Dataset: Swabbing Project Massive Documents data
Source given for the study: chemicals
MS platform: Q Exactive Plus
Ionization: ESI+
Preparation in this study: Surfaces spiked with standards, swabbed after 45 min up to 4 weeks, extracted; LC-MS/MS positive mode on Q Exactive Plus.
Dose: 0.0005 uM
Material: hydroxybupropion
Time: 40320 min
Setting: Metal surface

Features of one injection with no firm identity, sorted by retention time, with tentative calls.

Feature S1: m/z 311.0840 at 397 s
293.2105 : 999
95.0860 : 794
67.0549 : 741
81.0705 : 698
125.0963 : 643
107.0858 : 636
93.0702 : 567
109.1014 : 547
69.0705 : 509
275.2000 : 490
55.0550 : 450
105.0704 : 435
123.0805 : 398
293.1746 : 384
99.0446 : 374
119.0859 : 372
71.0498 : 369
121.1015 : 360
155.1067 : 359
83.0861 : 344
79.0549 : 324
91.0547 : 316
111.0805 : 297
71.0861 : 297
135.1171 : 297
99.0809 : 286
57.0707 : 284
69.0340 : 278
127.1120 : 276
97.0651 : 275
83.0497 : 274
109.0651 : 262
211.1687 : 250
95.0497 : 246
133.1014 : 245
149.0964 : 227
Fragments with one fitting formula: 119.0859 C9H11+, 109.1014 C8H13+, 107.0858 C8H11+, 105.0704 C8H9+, 95.0860 C7H11+, 95.0497 C6H7O+, 93.0702 C7H9+, 91.0547 C7H7+, 83.0861 C6H11+, 83.0497 C5H7O+, 81.0705 C6H9+, 79.0549 C6H7+, 71.0861 C5H11+, 71.0498 C4H7O+, 69.0705 C5H9+, 69.0340 C4H5O+, 67.0549 C5H7+, 57.0707 C4H9+, 55.0550 C4H7+. Commonly read as 91.0547 (benzyl or tropylium), though other structures fit. Formula: undetermined. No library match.

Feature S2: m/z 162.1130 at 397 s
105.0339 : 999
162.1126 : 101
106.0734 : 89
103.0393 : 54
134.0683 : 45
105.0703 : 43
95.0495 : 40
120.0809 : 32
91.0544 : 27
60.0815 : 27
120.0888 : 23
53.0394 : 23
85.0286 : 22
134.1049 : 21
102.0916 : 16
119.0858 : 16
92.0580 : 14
Ion formula probably C7H16NO3+. Some main peaks are unassigned, so the spectrum may be mixed.

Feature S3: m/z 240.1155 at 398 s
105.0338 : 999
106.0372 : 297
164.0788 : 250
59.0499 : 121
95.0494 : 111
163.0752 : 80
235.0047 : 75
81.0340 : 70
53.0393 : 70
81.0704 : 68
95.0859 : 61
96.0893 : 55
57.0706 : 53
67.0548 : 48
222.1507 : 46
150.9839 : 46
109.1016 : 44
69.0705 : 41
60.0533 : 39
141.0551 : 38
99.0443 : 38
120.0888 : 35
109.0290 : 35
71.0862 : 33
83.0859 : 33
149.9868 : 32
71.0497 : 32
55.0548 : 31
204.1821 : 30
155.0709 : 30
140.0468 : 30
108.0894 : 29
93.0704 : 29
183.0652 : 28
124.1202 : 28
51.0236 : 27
Ion formula probably C13H19ClNO+. A better scan would help confirm this.
Assigned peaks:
- 53.0393 C4H5+ loss of C9H14ClNO
- 57.0706 C4H9+ loss of C9H10ClNO
- 59.0499 C3H7O+ loss of C10H12ClN
- 67.0548 C5H7+ loss of C8H12ClNO
- 69.0705 C5H9+ loss of C8H10ClNO
- 81.0340 C5H5O+ loss of C8H14ClN
- 81.0704 C6H9+ loss of C7H10ClNO
- 95.0494 C6H7O+ loss of C7H12ClN
- 95.0859 C7H11+ loss of C6H8ClNO
- 105.0338 C7H5O+ loss of C6H14ClN
- 109.1016 C8H13+ loss of C5H6ClNO

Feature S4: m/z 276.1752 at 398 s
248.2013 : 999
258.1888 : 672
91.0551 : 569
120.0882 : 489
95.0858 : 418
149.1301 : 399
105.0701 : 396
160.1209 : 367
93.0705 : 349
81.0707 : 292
Ion formula probably C20H22N+.

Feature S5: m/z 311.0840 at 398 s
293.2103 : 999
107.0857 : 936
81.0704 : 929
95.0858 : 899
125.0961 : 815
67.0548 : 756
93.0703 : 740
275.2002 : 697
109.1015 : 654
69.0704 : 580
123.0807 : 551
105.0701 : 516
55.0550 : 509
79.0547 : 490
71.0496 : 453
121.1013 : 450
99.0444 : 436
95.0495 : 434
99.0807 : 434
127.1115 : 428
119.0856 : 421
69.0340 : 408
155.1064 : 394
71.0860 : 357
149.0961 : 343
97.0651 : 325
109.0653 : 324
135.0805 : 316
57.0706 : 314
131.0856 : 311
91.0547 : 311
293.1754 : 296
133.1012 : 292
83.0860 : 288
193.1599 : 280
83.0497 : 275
Fragments with one fitting formula: 131.0856 C10H11+, 119.0856 C9H11+, 109.1015 C8H13+, 107.0857 C8H11+, 105.0701 C8H9+, 95.0858 C7H11+, 93.0703 C7H9+, 91.0547 C7H7+, 83.0860 C6H11+, 81.0704 C6H9+, 79.0547 C6H7+, 71.0860 C5H11+, 69.0704 C5H9+, 69.0340 C4H5O+, 67.0548 C5H7+, 57.0706 C4H9+, 55.0550 C4H7+. Commonly read as 91.0547 (benzyl or tropylium), though other structures fit. Formula: undetermined. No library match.

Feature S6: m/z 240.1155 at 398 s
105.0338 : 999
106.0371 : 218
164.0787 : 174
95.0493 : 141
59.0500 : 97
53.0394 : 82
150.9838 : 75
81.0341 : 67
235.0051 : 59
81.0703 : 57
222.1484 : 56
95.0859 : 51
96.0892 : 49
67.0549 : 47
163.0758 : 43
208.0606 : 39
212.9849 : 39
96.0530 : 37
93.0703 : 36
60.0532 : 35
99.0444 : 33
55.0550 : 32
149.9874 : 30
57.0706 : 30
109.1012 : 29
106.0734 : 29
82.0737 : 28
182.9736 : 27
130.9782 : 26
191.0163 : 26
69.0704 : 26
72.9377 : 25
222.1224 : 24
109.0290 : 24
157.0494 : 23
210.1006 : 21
Ion formula probably C13H19ClNO+.
Assigned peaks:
- 53.0394 C4H5+ loss of C9H14ClNO
- 59.0500 C3H7O+ loss of C10H12ClN
- 67.0549 C5H7+ loss of C8H12ClNO
- 81.0341 C5H5O+ loss of C8H14ClN
- 81.0703 C6H9+ loss of C7H10ClNO
- 95.0493 C6H7O+ loss of C7H12ClN
- 95.0859 C7H11+ loss of C6H8ClNO
- 105.0338 C7H5O+ loss of C6H14ClN

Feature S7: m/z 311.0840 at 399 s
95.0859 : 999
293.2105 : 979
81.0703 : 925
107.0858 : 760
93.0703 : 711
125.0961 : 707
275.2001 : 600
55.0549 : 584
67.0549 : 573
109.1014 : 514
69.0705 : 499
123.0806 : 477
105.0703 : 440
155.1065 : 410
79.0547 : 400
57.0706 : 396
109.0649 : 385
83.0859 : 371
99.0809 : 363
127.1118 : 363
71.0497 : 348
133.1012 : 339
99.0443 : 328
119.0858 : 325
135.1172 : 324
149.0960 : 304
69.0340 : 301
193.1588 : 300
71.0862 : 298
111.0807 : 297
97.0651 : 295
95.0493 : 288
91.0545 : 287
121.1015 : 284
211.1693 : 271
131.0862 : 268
Fragments with one fitting formula: 131.0862 C10H11+, 119.0858 C9H11+, 109.1014 C8H13+, 107.0858 C8H11+, 105.0703 C8H9+, 95.0859 C7H11+, 93.0703 C7H9+, 91.0545 C7H7+, 83.0859 C6H11+, 81.0703 C6H9+, 79.0547 C6H7+, 71.0862 C5H11+, 71.0497 C4H7O+, 69.0705 C5H9+, 69.0340 C4H5O+, 67.0549 C5H7+, 57.0706 C4H9+, 55.0549 C4H7+. Commonly read as 91.0545 (benzyl or tropylium), though other structures fit. Formula: undetermined. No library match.

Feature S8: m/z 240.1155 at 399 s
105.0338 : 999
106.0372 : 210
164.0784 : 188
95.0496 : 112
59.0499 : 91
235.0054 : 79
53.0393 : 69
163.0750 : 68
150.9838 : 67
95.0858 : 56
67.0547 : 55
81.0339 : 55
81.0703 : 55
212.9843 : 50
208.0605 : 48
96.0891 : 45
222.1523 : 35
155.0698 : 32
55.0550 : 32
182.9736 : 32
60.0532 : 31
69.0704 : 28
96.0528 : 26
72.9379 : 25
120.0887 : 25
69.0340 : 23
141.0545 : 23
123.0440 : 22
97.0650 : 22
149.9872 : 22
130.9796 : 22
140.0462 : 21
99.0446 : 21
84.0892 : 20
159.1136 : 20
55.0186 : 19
Ion formula probably C13H19ClNO+.
Assigned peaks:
- 53.0393 C4H5+ loss of C9H14ClNO
- 59.0499 C3H7O+ loss of C10H12ClN
- 67.0547 C5H7+ loss of C8H12ClNO
- 81.0339 C5H5O+ loss of C8H14ClN
- 81.0703 C6H9+ loss of C7H10ClNO
- 95.0496 C6H7O+ loss of C7H12ClN
- 95.0858 C7H11+ loss of C6H8ClNO
- 105.0338 C7H5O+ loss of C6H14ClN

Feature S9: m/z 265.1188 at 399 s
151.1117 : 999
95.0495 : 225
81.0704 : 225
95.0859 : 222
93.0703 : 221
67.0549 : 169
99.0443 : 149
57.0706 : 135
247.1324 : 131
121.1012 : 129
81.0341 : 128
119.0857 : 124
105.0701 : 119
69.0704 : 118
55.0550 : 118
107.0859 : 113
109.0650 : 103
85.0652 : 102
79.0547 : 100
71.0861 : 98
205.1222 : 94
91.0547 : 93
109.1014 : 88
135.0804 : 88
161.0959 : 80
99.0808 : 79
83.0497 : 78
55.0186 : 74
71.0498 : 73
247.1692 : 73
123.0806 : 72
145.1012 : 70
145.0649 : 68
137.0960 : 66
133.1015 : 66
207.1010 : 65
The ion is C13H17N2O4+. A better scan would help confirm this.
Assigned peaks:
- 55.0186 C3H3O+
- 55.0550 C4H7+
- 57.0706 C4H9+
- 67.0549 C5H7+ loss of C8H10N2O4
- 69.0704 C5H9+ loss of C8H8N2O4
- 71.0498 C4H7O+ loss of C9H10N2O3
- 71.0861 C5H11+ loss of C8H6N2O4
- 79.0547 C6H7+ loss of C7H10N2O4
- 81.0341 C5H5O+ loss of C8H12N2O3
- 81.0704 C6H9+ loss of C7H8N2O4
- 83.0497 C5H7O+ loss of C8H10N2O3
- 85.0652 C5H9O+ loss of C8H8N2O3
- 91.0547 C7H7+ loss of C6H10N2O4
- 93.0703 C7H9+ loss of C6H8N2O4
- 95.0495 C6H7O+ loss of C7H10N2O3
- 95.0859 C7H11+ loss of C6H6N2O4
- 99.0443 C5H7O2+ loss of C8H10N2O2
- 99.0808 C6H11O+ loss of C7H6N2O3
- 105.0701 C8H9+ loss of C5H8N2O4
- 107.0859 C8H11+ loss of C5H6N2O4
- 109.0650 C7H9O+ loss of C6H8N2O3
- 109.1014 C8H13+ loss of C5H4N2O4
- 119.0857 C9H11+ loss of C4H6N2O4
- 121.1012 C9H13+ loss of C4H4N2O4
- 123.0806 C8H11O+ loss of C5H6N2O3
- 133.1015 C10H13+ loss of C3H4N2O4
- 135.0804 C9H11O+ loss of C4H6N2O3
- 137.0960 C9H13O+ loss of C4H4N2O3
- 145.0649 C10H9O+ loss of C3H8N2O3
- 145.1012 C11H13+ loss of C2H4N2O4
- 151.1117 C10H15O+ loss of C3H2N2O3
- 161.0959 C11H13O+ loss of C2H4N2O3
- 207.1010 C12H15O3+ loss of CH2N2O

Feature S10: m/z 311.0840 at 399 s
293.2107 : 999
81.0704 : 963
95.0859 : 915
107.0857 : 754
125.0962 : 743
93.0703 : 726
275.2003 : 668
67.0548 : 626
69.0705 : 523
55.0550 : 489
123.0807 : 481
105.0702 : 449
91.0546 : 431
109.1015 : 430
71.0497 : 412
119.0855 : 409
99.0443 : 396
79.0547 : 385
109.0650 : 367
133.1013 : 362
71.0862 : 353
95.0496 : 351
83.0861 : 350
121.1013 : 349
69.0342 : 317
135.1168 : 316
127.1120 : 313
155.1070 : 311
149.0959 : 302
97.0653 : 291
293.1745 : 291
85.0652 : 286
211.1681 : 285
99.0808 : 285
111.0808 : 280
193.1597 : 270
Fragments with one fitting formula: 119.0855 C9H11+, 109.1015 C8H13+, 107.0857 C8H11+, 105.0702 C8H9+, 95.0859 C7H11+, 93.0703 C7H9+, 91.0546 C7H7+, 83.0861 C6H11+, 81.0704 C6H9+, 79.0547 C6H7+, 71.0862 C5H11+, 71.0497 C4H7O+, 69.0705 C5H9+, 69.0342 C4H5O+, 67.0548 C5H7+, 55.0550 C4H7+. Commonly read as 91.0546 (benzyl or tropylium), though other structures fit. Formula: undetermined. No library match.

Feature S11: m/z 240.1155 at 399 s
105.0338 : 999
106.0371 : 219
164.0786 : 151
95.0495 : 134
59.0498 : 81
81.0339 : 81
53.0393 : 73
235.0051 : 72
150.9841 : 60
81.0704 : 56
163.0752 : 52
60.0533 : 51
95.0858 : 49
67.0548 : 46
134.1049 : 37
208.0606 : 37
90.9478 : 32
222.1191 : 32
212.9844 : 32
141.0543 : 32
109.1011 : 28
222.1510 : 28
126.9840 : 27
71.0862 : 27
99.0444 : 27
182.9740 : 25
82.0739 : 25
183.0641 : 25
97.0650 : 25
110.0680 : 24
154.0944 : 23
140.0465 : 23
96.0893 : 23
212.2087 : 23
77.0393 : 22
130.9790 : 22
Ion formula probably C13H19ClNO+.
Assigned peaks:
- 53.0393 C4H5+ loss of C9H14ClNO
- 59.0498 C3H7O+ loss of C10H12ClN
- 67.0548 C5H7+ loss of C8H12ClNO
- 81.0339 C5H5O+ loss of C8H14ClN
- 81.0704 C6H9+ loss of C7H10ClNO
- 95.0495 C6H7O+ loss of C7H12ClN
- 95.0858 C7H11+ loss of C6H8ClNO
- 105.0338 C7H5O+ loss of C6H14ClN

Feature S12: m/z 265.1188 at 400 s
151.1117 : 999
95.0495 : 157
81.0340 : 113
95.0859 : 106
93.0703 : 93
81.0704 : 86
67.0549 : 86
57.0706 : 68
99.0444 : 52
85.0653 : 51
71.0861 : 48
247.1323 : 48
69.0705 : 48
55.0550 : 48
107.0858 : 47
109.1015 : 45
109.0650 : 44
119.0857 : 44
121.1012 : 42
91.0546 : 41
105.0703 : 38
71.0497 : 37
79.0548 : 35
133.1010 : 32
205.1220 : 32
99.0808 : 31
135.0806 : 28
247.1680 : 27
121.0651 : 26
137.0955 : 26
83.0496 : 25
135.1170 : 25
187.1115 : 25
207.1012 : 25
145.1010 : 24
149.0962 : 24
The ion is C13H17N2O4+. A better scan would help confirm this.
Assigned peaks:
- 55.0550 C4H7+
- 57.0706 C4H9+
- 67.0549 C5H7+ loss of C8H10N2O4
- 69.0705 C5H9+ loss of C8H8N2O4
- 71.0861 C5H11+ loss of C8H6N2O4
- 81.0340 C5H5O+ loss of C8H12N2O3
- 81.0704 C6H9+ loss of C7H8N2O4
- 85.0653 C5H9O+ loss of C8H8N2O3
- 91.0546 C7H7+ loss of C6H10N2O4
- 93.0703 C7H9+ loss of C6H8N2O4
- 95.0495 C6H7O+ loss of C7H10N2O3
- 95.0859 C7H11+ loss of C6H6N2O4
- 99.0444 C5H7O2+ loss of C8H10N2O2
- 107.0858 C8H11+ loss of C5H6N2O4
- 109.0650 C7H9O+ loss of C6H8N2O3
- 109.1015 C8H13+ loss of C5H4N2O4
- 119.0857 C9H11+ loss of C4H6N2O4
- 121.1012 C9H13+ loss of C4H4N2O4
- 151.1117 C10H15O+ loss of C3H2N2O3

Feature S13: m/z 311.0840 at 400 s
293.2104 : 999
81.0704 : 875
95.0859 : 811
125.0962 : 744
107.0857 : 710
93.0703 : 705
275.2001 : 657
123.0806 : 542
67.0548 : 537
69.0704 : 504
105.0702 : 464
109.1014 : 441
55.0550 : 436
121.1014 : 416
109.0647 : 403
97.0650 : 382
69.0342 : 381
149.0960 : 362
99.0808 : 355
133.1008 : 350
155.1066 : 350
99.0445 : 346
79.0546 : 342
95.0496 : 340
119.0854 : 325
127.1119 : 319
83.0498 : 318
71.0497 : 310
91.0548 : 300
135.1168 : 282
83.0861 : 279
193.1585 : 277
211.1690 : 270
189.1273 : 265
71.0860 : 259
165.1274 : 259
Fragments with one fitting formula: 119.0854 C9H11+, 109.1014 C8H13+, 107.0857 C8H11+, 105.0702 C8H9+, 95.0859 C7H11+, 93.0703 C7H9+, 91.0548 C7H7+, 83.0861 C6H11+, 83.0498 C5H7O+, 81.0704 C6H9+, 79.0546 C6H7+, 71.0860 C5H11+, 71.0497 C4H7O+, 69.0704 C5H9+, 69.0342 C4H5O+, 67.0548 C5H7+, 55.0550 C4H7+. Commonly read as 91.0548 (benzyl or tropylium), though other structures fit. Formula: undetermined. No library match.

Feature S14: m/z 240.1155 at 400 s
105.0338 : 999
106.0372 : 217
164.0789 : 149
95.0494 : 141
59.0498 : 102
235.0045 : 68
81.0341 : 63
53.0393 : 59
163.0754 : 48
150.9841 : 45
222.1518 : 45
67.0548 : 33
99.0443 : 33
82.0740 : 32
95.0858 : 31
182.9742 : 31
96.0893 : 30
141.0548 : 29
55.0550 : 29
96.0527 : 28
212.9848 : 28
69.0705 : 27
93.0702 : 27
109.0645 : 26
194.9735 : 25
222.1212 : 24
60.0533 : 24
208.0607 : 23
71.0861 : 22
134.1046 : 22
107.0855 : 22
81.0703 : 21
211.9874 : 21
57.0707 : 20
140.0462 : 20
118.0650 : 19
Ion formula probably C13H19ClNO+.
Assigned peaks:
- 53.0393 C4H5+ loss of C9H14ClNO
- 59.0498 C3H7O+ loss of C10H12ClN
- 81.0341 C5H5O+ loss of C8H14ClN
- 95.0494 C6H7O+ loss of C7H12ClN
- 105.0338 C7H5O+ loss of C6H14ClN

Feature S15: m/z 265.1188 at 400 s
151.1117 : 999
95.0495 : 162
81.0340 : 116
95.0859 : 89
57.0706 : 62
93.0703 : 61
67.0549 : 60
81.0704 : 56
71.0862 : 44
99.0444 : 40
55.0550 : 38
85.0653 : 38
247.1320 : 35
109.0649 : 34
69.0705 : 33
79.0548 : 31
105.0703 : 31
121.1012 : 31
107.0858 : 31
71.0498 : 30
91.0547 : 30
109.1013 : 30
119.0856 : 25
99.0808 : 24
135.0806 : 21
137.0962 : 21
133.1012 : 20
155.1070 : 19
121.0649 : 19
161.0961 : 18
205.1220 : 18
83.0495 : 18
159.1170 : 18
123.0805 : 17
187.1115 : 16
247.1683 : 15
The ion is C13H17N2O4+. A better scan would help confirm this.
Assigned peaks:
- 57.0706 C4H9+
- 67.0549 C5H7+ loss of C8H10N2O4
- 71.0862 C5H11+ loss of C8H6N2O4
- 81.0340 C5H5O+ loss of C8H12N2O3
- 81.0704 C6H9+ loss of C7H8N2O4
- 93.0703 C7H9+ loss of C6H8N2O4
- 95.0495 C6H7O+ loss of C7H10N2O3
- 95.0859 C7H11+ loss of C6H6N2O4
- 151.1117 C10H15O+ loss of C3H2N2O3

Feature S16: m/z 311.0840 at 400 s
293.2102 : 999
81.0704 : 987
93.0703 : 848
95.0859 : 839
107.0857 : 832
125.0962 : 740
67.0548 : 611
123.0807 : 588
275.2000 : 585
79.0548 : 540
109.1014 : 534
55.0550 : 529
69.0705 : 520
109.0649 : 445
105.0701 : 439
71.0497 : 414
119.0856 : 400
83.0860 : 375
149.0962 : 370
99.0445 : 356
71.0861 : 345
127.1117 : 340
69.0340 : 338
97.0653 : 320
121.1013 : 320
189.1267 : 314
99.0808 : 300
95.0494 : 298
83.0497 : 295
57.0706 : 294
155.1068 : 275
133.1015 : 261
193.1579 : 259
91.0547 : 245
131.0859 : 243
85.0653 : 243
Fragments with one fitting formula: 131.0859 C10H11+, 119.0856 C9H11+, 109.1014 C8H13+, 107.0857 C8H11+, 105.0701 C8H9+, 95.0859 C7H11+, 93.0703 C7H9+, 91.0547 C7H7+, 83.0860 C6H11+, 83.0497 C5H7O+, 81.0704 C6H9+, 79.0548 C6H7+, 71.0861 C5H11+, 71.0497 C4H7O+, 69.0705 C5H9+, 69.0340 C4H5O+, 67.0548 C5H7+, 57.0706 C4H9+, 55.0550 C4H7+. Commonly read as 91.0547 (benzyl or tropylium), though other structures fit. Formula: undetermined. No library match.
